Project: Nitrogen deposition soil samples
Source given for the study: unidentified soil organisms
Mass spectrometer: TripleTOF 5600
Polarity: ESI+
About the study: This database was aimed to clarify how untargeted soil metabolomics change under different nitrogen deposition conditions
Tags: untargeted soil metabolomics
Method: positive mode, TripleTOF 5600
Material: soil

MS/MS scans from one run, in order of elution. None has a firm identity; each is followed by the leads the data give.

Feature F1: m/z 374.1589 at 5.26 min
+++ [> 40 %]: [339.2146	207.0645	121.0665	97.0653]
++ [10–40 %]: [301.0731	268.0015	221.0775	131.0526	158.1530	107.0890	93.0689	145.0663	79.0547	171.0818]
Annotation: The ion is C20H24NO6+. A better scan would help confirm this. Estimated probability 0.90.
Annotated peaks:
- 301.0731: C16H13O6+
- 207.0645: C11H11O4+
- 171.0818: C12H11O+
- 145.0663: C10H9O+
- 121.0665: C8H9O+
- 97.0653: C6H9O+
- 93.0689: C7H9+
- 79.0547: C6H7+

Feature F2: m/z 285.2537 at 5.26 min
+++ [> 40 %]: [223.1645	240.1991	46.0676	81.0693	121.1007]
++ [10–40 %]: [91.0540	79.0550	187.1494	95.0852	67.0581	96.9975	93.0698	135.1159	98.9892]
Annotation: Tentative composition C16H33N2O2+.

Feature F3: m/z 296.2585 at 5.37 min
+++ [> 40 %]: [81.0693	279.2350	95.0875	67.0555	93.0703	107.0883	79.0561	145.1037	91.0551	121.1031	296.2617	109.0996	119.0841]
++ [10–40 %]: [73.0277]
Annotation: The ion is C18H34NO2+. A better scan would help confirm this.

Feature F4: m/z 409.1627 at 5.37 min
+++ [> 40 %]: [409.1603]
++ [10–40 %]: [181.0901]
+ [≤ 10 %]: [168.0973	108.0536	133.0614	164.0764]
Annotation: The ion is C22H26NaO6+. Another ion of the same compound would help confirm this.

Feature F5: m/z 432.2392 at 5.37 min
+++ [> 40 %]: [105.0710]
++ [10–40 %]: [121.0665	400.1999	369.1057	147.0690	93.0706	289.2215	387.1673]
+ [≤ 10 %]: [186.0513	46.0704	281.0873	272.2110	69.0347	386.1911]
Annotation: Tentative composition C24H34NO6+. A better scan would help confirm this. Estimated probability 0.83.
Annotated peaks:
- 121.0665: C8H9O+
- 105.0710: C8H9+
- 93.0706: C7H9+
- 69.0347: C4H5O+

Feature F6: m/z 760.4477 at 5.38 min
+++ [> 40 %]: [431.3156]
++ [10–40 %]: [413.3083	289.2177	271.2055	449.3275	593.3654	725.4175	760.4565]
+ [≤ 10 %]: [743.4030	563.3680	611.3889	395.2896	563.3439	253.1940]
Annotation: Likely formula C38H62O14 ([M+NH4]+, ion C38H66NO14+). Estimated probability 0.80.
Annotated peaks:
- 760.4565: C38H66NO14+ (precursor)
- 725.4175: C38H61O13+
- 593.3654: C33H53O9+
- 563.3439: C28H51O11+
- 449.3275: C27H45O5+
- 431.3156: C27H43O4+
- 413.3083: C27H41O3+
- 289.2177: C19H29O2+
- 271.2055: C19H27O+
- 253.1940: C19H25+

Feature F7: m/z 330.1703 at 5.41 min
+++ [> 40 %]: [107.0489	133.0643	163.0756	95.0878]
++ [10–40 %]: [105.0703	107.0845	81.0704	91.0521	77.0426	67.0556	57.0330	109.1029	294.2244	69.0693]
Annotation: Likely c1cc(OCC2CO2)ccc1Cc1ccc(OCC2CO2)cc1 or a close isomer (C19H20O4, [M+NH4]+). Estimated probability 0.76.
Candidates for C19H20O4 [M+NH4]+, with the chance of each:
- c1cc(OCC2CO2)ccc1Cc1ccc(OCC2CO2)cc1: 42%
- c1ccc(OCC2CO2)c(Cc2ccccc2OCC2CO2)c1: 4%
- other: 54%
Annotated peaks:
- 163.0756: C10H11O2+
- 133.0643: C9H9O+
- 109.1029: C8H13+
- 107.0845: C8H11+
- 107.0489: C7H7O+
- 105.0703: C8H9+
- 81.0704: C6H9+
- 69.0693: C5H9+
- 67.0556: C5H7+
- 57.0330: C3H5O+

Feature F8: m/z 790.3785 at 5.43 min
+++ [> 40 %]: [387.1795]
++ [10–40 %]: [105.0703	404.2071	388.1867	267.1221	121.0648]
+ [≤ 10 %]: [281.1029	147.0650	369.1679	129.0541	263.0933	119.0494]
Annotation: Likely formula C22H26O6 ([2M+NH4]+, ion C44H56NO12+). Another ion of the same compound would help confirm this. Estimated probability 0.83.
Annotated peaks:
- 404.2071: C22H30NO6+
- 387.1795: C22H27O6+
- 281.1029: C14H17O6+
- 267.1221: C14H19O5+
- 147.0650: C6H11O4+
- 121.0648: C8H9O+
- 105.0703: C8H9+

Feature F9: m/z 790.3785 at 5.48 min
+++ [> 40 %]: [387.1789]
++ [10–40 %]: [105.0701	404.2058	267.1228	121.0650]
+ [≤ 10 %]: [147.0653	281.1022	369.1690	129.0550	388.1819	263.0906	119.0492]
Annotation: Likely formula C22H26O6 ([2M+NH4]+, ion C44H56NO12+). Another ion of the same compound would help confirm this. Estimated probability 0.84.
Annotated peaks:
- 369.1690: C22H25O5+
- 281.1022: C14H17O6+
- 267.1228: C14H19O5+
- 147.0653: C6H11O4+
- 121.0650: C8H9O+
- 105.0701: C8H9+

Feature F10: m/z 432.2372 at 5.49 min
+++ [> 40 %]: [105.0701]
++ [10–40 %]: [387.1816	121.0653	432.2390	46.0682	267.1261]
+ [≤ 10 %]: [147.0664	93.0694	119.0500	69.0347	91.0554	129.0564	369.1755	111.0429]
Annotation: Tentative composition C24H34NO6+. Estimated probability 0.85.
Annotated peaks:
- 432.2390: C24H34NO6+ (precursor)
- 387.1816: C22H27O6+
- 147.0664: C6H11O4+
- 121.0653: C8H9O+
- 119.0500: C8H7O+
- 105.0701: C8H9+
- 93.0694: C7H9+
- 91.0554: C7H7+
- 69.0347: C4H5O+

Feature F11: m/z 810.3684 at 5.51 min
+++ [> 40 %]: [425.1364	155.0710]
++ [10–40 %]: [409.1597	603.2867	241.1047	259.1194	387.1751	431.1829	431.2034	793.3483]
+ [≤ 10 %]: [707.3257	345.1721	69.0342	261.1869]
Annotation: Tentatively CC(O)CC(=O)OC(C)CC(=O)OC(C)CC(=O)OC(C)CC(=O)OC(C)CC(=O)OC(C)CC(=O)OC(C)CC(=O)OC(C)CC(=O)OC(C)CC(=O)O (C36H56O19, [M+NH4]+). A better scan would help confirm this. Estimated probability 0.57.
Candidates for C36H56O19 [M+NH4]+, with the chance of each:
- CC(O)CC(=O)OC(C)CC(=O)OC(C)CC(=O)OC(C)CC(=O)OC(C)CC(=O)OC(C)CC(=O)OC(C)CC(=O)OC(C)CC(=O)OC(C)CC(=O)O: 57%
- other: 43%
Annotated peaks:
- 793.3483: C36H57O19+
- 603.2867: C25H47O16+
- 387.1751: C29H23O+
- 345.1721: C20H25O5+
- 261.1869: C17H25O2+
- 259.1194: C12H19O6+
- 155.0710: C8H11O3+
- 69.0342: C4H5O+

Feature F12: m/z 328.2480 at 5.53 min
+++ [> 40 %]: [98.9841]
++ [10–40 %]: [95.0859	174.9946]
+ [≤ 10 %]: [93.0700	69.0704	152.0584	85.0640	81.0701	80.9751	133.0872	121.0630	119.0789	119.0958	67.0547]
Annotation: Likely formula C18H30O4 ([M+NH4]+, ion C18H34NO4+). Some main peaks are unassigned, so the spectrum may be mixed.

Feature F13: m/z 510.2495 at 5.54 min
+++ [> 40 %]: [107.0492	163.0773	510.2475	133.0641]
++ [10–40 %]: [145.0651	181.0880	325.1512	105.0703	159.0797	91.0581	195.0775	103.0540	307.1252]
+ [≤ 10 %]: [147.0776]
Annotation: Tentative composition C29H36NO7+. Estimated probability 0.51.
Annotated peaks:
- 510.2475: C29H36NO7+ (precursor)
- 181.0880: C10H13O3+
- 163.0773: C10H11O2+
- 159.0797: C11H11O+
- 145.0651: C10H9O+
- 133.0641: C9H9O+
- 107.0492: C7H7O+
- 105.0703: C8H9+
- 103.0540: C8H7+

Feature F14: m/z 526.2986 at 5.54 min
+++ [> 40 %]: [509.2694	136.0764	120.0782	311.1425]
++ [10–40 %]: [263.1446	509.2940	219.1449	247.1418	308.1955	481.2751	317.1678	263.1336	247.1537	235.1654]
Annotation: Tentative composition C28H40N5O5+. A better scan would help confirm this. Estimated probability 0.74.
Annotated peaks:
- 317.1678: C21H21N2O+
- 311.1425: C18H19N2O3+
- 263.1446: C19H19O+
- 263.1336: C9H19N4O5+
- 247.1418: C9H19N4O4+
- 235.1654: C10H23N2O4+
- 219.1449: C8H19N4O3+
- 136.0764: C8H10NO+

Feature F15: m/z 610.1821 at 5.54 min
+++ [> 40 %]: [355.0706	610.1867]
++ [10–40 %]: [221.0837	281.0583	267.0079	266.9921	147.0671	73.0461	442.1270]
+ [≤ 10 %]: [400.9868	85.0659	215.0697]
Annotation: Likely siloxane background ion. Estimated probability 0.95.

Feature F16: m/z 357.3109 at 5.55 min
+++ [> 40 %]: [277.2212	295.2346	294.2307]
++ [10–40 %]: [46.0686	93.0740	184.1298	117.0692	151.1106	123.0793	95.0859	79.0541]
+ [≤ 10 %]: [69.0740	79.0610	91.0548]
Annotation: Fragments with one fitting formula: 95.0859 C7H11+, 91.0548 C7H7+. Formula: undetermined. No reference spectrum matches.

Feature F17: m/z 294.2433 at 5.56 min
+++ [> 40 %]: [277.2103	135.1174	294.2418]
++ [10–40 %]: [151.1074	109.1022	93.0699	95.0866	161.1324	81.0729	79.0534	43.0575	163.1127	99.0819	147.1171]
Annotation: Tentative composition C18H32NO2+. Estimated probability 0.87.
Annotated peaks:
- 294.2418: C18H32NO2+ (precursor)
- 163.1127: C11H15O+
- 161.1324: C12H17+
- 147.1171: C11H15+
- 135.1174: C10H15+
- 109.1022: C8H13+
- 99.0819: C6H11O+
- 95.0866: C7H11+
- 93.0699: C7H9+
- 79.0534: C6H7+

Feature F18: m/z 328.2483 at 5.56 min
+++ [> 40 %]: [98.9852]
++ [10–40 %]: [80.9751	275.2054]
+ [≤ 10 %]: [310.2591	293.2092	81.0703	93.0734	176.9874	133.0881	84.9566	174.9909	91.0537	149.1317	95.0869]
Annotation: The ion is C18H34NO4+. A better scan would help confirm this. Some main peaks are unassigned, so the spectrum may be mixed.

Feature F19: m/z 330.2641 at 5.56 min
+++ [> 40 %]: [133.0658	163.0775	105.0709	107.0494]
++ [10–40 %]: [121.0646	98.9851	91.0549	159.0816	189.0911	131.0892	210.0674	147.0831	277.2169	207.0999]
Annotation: Tentative composition C18H36NO4+. Estimated probability 0.77.
Annotated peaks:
- 277.2169: C18H29O2+
- 159.0816: C11H11O+
- 133.0658: C9H9O+
- 121.0646: C8H9O+
- 107.0494: C7H7O+
- 105.0709: C8H9+
- 91.0549: C7H7+

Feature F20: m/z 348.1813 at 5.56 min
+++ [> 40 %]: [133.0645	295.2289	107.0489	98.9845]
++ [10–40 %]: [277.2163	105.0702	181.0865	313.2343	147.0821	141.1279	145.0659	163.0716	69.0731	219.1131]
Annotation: Likely formula C19H22O5 ([M+NH4]+, ion C19H26NO5+). A better scan would help confirm this. Estimated probability 0.84.
Candidates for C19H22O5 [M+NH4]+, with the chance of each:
- OCC(O)COc1ccc(Cc2ccc(OCC3CO3)cc2)cc1: 19%
- other: 81%
Annotated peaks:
- 181.0865: C10H13O3+
- 147.0821: C10H11O+
- 145.0659: C10H9O+
- 141.1279: C9H17O+
- 133.0645: C9H9O+
- 107.0489: C7H7O+
- 105.0702: C8H9+

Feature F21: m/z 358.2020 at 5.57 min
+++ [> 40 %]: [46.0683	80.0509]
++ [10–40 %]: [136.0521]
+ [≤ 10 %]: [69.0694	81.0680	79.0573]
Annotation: Tentative composition C21H28NO4+. A better scan would help confirm this. Estimated probability 0.77.
Annotated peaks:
- 80.0509: C5H6N+
- 69.0694: C5H9+

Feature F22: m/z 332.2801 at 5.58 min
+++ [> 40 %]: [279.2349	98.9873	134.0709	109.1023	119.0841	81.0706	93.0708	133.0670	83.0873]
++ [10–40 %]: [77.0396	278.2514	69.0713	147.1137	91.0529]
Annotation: Tentative composition C18H38NO4+.

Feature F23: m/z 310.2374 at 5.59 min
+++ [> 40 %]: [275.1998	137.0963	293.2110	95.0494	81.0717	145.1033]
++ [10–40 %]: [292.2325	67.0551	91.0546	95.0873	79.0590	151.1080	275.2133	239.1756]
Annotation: Likely formula C18H28O3 ([M+NH4]+, ion C18H32NO3+). Estimated probability 0.81.
Annotated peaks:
- 293.2110: C18H29O3+
- 275.1998: C18H27O2+
- 137.0963: C9H13O+
- 95.0873: C7H11+
- 95.0494: C6H7O+
- 91.0546: C7H7+
- 67.0551: C5H7+

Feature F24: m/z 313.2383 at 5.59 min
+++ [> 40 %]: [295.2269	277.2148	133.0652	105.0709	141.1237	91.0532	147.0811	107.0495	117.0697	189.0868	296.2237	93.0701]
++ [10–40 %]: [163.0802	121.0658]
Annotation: Likely formula C18H32O4 ([M+H]+, ion C18H33O4+). Estimated probability 0.73.
Annotated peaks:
- 295.2269: C18H31O3+
- 277.2148: C18H29O2+
- 147.0811: C10H11O+
- 133.0652: C9H9O+
- 121.0658: C8H9O+
- 117.0697: C9H9+
- 107.0495: C7H7O+
- 105.0709: C8H9+
- 93.0701: C7H9+
- 91.0532: C7H7+

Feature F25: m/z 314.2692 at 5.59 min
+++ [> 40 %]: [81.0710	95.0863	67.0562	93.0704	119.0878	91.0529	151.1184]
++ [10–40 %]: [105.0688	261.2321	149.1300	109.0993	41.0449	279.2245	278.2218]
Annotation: Tentative composition C18H36NO3+.

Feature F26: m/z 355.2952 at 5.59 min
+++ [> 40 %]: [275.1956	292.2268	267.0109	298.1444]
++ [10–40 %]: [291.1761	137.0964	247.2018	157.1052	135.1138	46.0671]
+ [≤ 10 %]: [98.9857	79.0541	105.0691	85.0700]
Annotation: Tentative composition C20H39N2O3+. Another ion of the same compound would help confirm this.

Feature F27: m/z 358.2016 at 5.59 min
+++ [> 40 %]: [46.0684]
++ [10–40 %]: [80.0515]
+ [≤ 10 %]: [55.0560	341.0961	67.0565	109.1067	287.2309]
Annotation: Tentative composition C21H28NO4+. A better scan would help confirm this. Some main peaks are unassigned, so the spectrum may be mixed.

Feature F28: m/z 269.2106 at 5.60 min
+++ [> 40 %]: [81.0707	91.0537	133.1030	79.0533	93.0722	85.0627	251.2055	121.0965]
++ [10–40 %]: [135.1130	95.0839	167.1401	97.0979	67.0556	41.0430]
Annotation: Tentative composition C16H29O3+. Some main peaks are unassigned, so the spectrum may be mixed.

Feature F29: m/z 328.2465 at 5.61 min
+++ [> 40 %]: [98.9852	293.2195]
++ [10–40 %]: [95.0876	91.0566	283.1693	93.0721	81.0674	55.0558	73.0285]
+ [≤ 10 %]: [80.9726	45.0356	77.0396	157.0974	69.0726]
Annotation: The ion is C18H34NO4+. A better scan would help confirm this. Some main peaks are unassigned, so the spectrum may be mixed.
